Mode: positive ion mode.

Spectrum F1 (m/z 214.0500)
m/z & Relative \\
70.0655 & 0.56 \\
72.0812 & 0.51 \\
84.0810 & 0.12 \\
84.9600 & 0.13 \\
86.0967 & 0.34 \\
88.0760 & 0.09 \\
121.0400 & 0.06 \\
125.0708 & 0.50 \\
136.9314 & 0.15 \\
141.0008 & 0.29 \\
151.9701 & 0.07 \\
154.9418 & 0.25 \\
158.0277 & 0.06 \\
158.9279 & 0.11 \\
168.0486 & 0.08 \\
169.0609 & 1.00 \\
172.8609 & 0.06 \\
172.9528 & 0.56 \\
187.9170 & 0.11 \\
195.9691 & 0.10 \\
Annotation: Low-mass fragments fit 72.0812 C4H10N+, 70.0655 C4H8N+. Eluted at 0.4 min.

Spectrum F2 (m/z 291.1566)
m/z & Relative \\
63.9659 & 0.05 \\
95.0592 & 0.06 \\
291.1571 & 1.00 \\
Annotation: Composition C15H24NaO4+; not identified further. Another ion of the same compound would help confirm this. Eluted at 4.1 min.

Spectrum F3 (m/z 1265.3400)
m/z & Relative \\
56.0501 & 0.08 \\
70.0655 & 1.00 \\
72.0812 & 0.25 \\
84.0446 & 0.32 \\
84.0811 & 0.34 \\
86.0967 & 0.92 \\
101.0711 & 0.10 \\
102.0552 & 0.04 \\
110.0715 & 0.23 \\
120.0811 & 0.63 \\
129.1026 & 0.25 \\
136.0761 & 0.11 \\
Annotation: Low-mass fragments fit 136.0761 C8H10NO+, 129.1026 C6H13N2O+, 120.0811 C8H10N+, 110.0715 C5H8N3+, 101.0711 C4H9N2O+, 86.0967 C5H12N+, 84.0811 C5H10N+, 84.0446 C4H6NO+, 72.0812 C4H10N+, 70.0655 C4H8N+, 56.0501 C3H6N+. Eluted at 4.6 min.

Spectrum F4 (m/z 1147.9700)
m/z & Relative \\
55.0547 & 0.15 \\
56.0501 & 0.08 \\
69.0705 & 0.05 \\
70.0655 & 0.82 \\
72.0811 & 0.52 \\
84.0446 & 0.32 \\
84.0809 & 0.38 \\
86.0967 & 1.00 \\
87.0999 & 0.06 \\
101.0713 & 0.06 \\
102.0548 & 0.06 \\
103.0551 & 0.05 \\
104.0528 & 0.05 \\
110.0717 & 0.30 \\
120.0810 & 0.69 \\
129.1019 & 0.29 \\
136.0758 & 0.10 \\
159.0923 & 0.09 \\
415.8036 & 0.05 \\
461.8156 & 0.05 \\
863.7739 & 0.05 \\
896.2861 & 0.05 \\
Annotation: Low-mass fragments fit 159.0923 C10H11N2+, 136.0758 C8H10NO+, 120.0810 C8H10N+, 110.0717 C5H8N3+, 102.0548 C4H8NO2+, 101.0713 C4H9N2O+, 86.0967 C5H12N+, 84.0809 C5H10N+, 84.0446 C4H6NO+, 72.0811 C4H10N+, 70.0655 C4H8N+, 56.0501 C3H6N+, 55.0547 C4H7+. Eluted at 4.9 min.

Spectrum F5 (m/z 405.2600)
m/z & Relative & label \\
71.0917 & 0.02 &  \\
78.9788 & 0.02 & C2NaO2+ \\
99.0917 & 0.02 &  \\
387.2512 & 0.11 & C22H36NaO4+ loss of H2O \\
388.2547 & 0.03 &  \\
405.2630 & 1.00 & C22H38NaO5+ precursor \\
Annotation: Ion C22H38NaO5+, likely [M+Na]+ of C22H38O5; structure open. This scan alone may not settle the call. Estimated probability 0.72. Eluted at 4.9 min.
Ranked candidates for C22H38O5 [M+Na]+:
- misoprostol, CCCCC(C)(O)CC=CC1C(O)CC(=O)C1CCCCCCC(=O)OC (29%)
- 15(R)-15-methyl Prostaglandin F2-alpha methyl ester, CCCCCC(C)(O)C=CC1C(O)CC(O)C1CC=CCCCC(=O)OC (8%)
- other (63%)

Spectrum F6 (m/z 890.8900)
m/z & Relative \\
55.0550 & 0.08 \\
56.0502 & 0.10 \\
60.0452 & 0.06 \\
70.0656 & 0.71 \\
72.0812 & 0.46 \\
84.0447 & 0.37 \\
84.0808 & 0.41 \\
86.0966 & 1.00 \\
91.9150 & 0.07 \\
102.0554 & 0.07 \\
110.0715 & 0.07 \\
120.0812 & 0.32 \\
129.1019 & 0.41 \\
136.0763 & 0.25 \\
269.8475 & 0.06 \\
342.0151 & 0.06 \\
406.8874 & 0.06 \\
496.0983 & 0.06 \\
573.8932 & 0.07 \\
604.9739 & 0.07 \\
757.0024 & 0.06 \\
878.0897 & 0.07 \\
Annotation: Low-mass fragments fit 136.0763 C8H10NO+, 120.0812 C8H10N+, 110.0715 C5H8N3+, 102.0554 C4H8NO2+, 86.0966 C5H12N+, 84.0808 C5H10N+, 84.0447 C4H6NO+, 72.0812 C4H10N+, 70.0656 C4H8N+, 60.0452 C2H6NO+, 56.0502 C3H6N+, 55.0550 C4H7+. Eluted at 5.0 min.

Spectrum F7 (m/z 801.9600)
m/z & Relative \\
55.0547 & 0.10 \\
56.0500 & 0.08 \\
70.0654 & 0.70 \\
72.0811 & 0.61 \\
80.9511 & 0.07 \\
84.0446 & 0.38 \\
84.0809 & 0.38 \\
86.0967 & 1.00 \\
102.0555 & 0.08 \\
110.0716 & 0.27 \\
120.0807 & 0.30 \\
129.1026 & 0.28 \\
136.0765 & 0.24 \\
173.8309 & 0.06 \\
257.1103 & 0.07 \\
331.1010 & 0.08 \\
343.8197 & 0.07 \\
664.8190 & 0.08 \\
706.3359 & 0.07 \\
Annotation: Low-mass fragments fit 136.0765 C8H10NO+, 129.1026 C6H13N2O+, 120.0807 C8H10N+, 110.0716 C5H8N3+, 102.0555 C4H8NO2+, 86.0967 C5H12N+, 84.0809 C5H10N+, 84.0446 C4H6NO+, 72.0811 C4H10N+, 70.0654 C4H8N+, 56.0500 C3H6N+, 55.0547 C4H7+. Eluted at 5.2 min.

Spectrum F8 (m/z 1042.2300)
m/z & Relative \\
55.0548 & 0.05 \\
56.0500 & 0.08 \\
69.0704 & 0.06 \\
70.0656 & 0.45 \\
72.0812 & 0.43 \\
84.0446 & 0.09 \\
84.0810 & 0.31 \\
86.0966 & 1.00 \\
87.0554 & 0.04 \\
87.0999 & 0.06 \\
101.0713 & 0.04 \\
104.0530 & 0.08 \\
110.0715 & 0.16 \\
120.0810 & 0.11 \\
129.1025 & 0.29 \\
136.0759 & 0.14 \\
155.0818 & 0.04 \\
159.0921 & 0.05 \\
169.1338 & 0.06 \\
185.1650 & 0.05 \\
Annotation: Low-mass fragments fit 169.1338 C9H17N2O+, 159.0921 C10H11N2+, 136.0759 C8H10NO+, 129.1025 C6H13N2O+, 120.0810 C8H10N+, 110.0715 C5H8N3+, 86.0966 C5H12N+, 84.0810 C5H10N+, 84.0446 C4H6NO+, 72.0812 C4H10N+, 70.0656 C4H8N+, 69.0704 C5H9+, 56.0500 C3H6N+, 55.0548 C4H7+. Eluted at 5.3 min.

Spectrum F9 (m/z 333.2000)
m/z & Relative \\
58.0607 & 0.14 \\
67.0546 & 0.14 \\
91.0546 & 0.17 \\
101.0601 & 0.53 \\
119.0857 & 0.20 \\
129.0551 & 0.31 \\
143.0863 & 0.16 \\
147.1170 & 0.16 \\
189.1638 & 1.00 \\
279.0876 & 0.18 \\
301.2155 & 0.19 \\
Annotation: Low-mass fragments fit 147.1170 C11H15+, 143.0863 C11H11+, 129.0551 C6H9O3+, 119.0857 C9H11+, 101.0601 C5H9O2+, 91.0546 C7H7+, 67.0546 C5H7+. Eluted at 6.0 min.

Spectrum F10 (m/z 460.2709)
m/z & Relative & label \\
58.0459 & 0.06 &  \\
88.0375 & 0.05 &  \\
119.0858 & 0.27 & C9H11+ \\
133.0652 & 1.00 & C9H9O+ \\
146.9827 & 0.07 &  \\
281.1397 & 0.12 & C15H21O5+ \\
374.7854 & 0.06 &  \\
Annotation: Best ion formula, uncertain: C26H38NO6+. Estimated probability 0.84. Eluted at 6.1 min.

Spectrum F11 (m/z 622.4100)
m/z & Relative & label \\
86.0966 & 0.13 & C5H12N+ \\
143.0704 & 0.04 & C7H11O3+ \\
184.0735 & 1.00 & C5H15NO4P+ \\
285.9624 & 0.07 &  \\
481.3529 & 0.12 & C28H49O6+ \\
Annotation: Ion C31H61NO9P+, likely [M+H]+ of C31H60NO9P; structure open. Likely class: Glycerophospholipids. Estimated probability 0.77. Eluted at 6.7 min.

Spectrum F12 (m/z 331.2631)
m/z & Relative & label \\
67.0546 & 0.15 & C5H7+ \\
81.0701 & 0.22 & C6H9+ \\
91.0543 & 0.38 & C7H7+ \\
93.0701 & 0.10 & C7H9+ \\
95.0857 & 0.18 & C7H11+ \\
105.0700 & 0.28 & C8H9+ \\
107.0858 & 0.06 & C8H11+ \\
117.0700 & 0.11 & C9H9+ \\
119.0856 & 0.30 & C9H11+ \\
121.1010 & 0.05 & C9H13+ \\
131.0853 & 0.22 & C10H11+ \\
133.1015 & 0.22 & C10H13+ \\
145.1016 & 0.17 & C11H13+ \\
147.1171 & 0.10 & C11H15+ \\
169.1016 & 0.11 & C13H13+ \\
175.1488 & 0.05 & C13H19+ \\
183.1179 & 0.13 &  \\
189.1635 & 0.06 & C14H21+ \\
203.1797 & 0.09 & C15H23+ \\
215.1797 & 0.05 & C16H23+ \\
233.1535 & 0.06 & C15H21O2+ loss of C7H14 \\
331.2634 & 1.00 & C22H35O2+ precursor \\
Annotation: Ion C22H35O2+, likely [M+H]+ of C22H34O2; structure open. Likely class: Fatty Acyls. Estimated probability 0.79. Eluted at 6.7 min.

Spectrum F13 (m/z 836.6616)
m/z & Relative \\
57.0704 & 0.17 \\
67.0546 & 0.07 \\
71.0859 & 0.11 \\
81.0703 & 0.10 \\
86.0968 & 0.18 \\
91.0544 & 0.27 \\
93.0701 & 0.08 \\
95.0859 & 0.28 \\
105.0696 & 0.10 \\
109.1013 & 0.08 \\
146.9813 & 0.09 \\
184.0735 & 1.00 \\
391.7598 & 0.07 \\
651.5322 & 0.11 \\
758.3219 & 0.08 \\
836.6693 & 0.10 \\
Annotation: Low-mass fragments fit 109.1013 C8H13+, 105.0696 C8H9+, 95.0859 C7H11+, 93.0701 C7H9+, 91.0544 C7H7+, 86.0968 C5H12N+, 81.0703 C6H9+, 71.0859 C5H11+, 67.0546 C5H7+, 57.0704 C4H9+. Eluted at 8.2 min.

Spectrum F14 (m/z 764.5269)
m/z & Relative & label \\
57.0704 & 0.06 & C4H9+ \\
60.0812 & 0.05 & C3H10N+ \\
67.0547 & 0.08 & C5H7+ \\
71.0859 & 0.07 & C5H11+ \\
86.0966 & 0.12 & C5H12N+ \\
93.0700 & 0.10 & C7H9+ \\
95.0857 & 0.06 & C7H11+ \\
105.0703 & 0.08 & C8H9+ \\
131.0866 & 0.06 & C10H11+ \\
144.8406 & 0.06 &  \\
184.0735 & 1.00 & C5H15NO4P+ \\
185.0771 & 0.10 &  \\
245.2982 & 0.07 &  \\
256.0485 & 0.06 &  \\
278.7989 & 0.08 &  \\
415.2119 & 0.07 &  \\
440.0677 & 0.07 &  \\
Annotation: Best ion formula, uncertain: C43H75NO8P+. Likely class: Glycerophospholipids. This scan alone may not settle the call. Estimated probability 0.88. Eluted at 8.2 min.

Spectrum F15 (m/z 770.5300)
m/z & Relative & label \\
67.0548 & 0.07 & C5H7+ \\
84.9527 & 0.07 &  \\
86.0964 & 0.26 & C5H12N+ \\
103.0594 & 0.08 &  \\
146.9818 & 0.31 &  \\
180.9371 & 0.07 &  \\
184.0736 & 1.00 & C5H15NO4P+ \\
219.8403 & 0.07 &  \\
470.8468 & 0.08 &  \\
Annotation: Probably PC 34:4;O, C42H76NO9P, as [M+H]+. Estimated probability 0.74. Eluted at 8.6 min.

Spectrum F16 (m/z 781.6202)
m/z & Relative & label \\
57.0604 & 0.05 &  \\
69.0699 & 0.06 & C5H9+ \\
80.9281 & 0.05 &  \\
86.0966 & 0.32 & C5H12N+ \\
95.0855 & 0.07 & C7H11+ \\
135.1165 & 0.06 & C10H15+ \\
146.9825 & 0.44 &  \\
184.0737 & 1.00 & C5H15NO4P+ \\
185.0768 & 0.08 &  \\
195.9193 & 0.06 &  \\
264.2681 & 0.60 & C18H34N+ \\
286.8623 & 0.07 &  \\
337.8079 & 0.06 &  \\
343.0130 & 0.08 &  \\
439.4013 & 0.07 &  \\
598.5512 & 0.13 &  \\
645.0409 & 0.07 &  \\
Annotation: Tentatively the lipid SM 40:4;O2 (C45H85N2O6P, [M+H]+). Estimated probability 0.68. Eluted at 8.7 min.

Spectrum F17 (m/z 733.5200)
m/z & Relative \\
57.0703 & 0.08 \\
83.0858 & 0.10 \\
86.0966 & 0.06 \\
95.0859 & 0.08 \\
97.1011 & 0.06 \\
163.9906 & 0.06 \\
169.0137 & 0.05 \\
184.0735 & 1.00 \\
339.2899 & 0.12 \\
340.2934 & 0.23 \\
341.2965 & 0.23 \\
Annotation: Low-mass fragments fit 97.1011 C7H13+, 95.0859 C7H11+, 86.0966 C5H12N+, 83.0858 C6H11+, 57.0703 C4H9+. Eluted at 9.0 min.

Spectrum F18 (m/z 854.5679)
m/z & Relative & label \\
67.0548 & 0.04 & C5H7+ \\
79.0544 & 0.05 & C6H7+ \\
81.0702 & 0.06 & C6H9+ \\
86.0967 & 0.67 & C5H12N+ \\
95.0858 & 0.10 & C7H11+ \\
146.9820 & 1.00 & C2H5NaO4P+ \\
306.0885 & 0.05 &  \\
334.1099 & 0.05 &  \\
388.1006 & 0.05 &  \\
524.4689 & 0.08 & C32H62NO4+ \\
671.4993 & 0.09 &  \\
759.8920 & 0.05 &  \\
Annotation: Tentatively the lipid PC 40:7 (C48H82NO8P, [M+Na]+). Estimated probability 0.56. Eluted at 11.7 min.

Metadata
Species: Mus musculus
Acquired on: Q Exactive
Study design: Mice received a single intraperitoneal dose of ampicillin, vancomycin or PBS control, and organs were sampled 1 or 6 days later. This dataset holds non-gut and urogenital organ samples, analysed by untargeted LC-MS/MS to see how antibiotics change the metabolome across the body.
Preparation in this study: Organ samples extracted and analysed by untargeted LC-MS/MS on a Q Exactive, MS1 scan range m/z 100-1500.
Material: lung
Sex: female
Data set: ABX 3D Mouse Plates 22-28
